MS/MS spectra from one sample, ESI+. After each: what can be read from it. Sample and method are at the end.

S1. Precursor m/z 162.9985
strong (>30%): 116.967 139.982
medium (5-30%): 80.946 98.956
Likely inorganic or metal-containing ion. Retention 1.8 min.

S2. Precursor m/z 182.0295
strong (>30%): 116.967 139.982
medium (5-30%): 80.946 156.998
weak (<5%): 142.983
Likely inorganic or metal-containing ion. Retention 1.8 min.

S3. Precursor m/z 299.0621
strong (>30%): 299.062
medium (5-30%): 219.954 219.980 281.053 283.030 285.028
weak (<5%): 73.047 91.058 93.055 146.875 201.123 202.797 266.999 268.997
Neutral losses: H2O to 281.053. Fragments with one fitting formula: 93.055 C3H9O3+. Retention 1.8 min.

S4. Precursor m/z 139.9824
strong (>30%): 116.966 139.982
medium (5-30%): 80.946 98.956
Likely inorganic or metal-containing ion. Retention 1.8 min.

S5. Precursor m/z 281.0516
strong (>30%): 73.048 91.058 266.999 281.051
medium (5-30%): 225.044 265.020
Likely siloxane background ion. Retention 1.8 min.

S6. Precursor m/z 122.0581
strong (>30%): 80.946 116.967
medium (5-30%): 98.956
Likely inorganic or metal-containing ion. Retention 1.8 min.

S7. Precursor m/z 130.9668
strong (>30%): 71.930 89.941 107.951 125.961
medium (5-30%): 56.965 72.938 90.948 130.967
Likely inorganic or metal-containing ion. Retention 1.8 min.

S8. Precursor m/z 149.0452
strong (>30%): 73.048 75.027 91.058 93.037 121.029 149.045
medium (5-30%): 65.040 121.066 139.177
Unknown. Retention 1.8 min.

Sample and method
Acquired on: Q Exactive HF
Preparation in this study: Cell pellets from exponentially growing cultures extracted with 20% or 80% MeOH; CutA protein flow-injected with extract; Q Exactive HF.
Extract: 20% methanol
Run type: medium control
Treatment: CutA protein flow injection
Medium: BG11
Data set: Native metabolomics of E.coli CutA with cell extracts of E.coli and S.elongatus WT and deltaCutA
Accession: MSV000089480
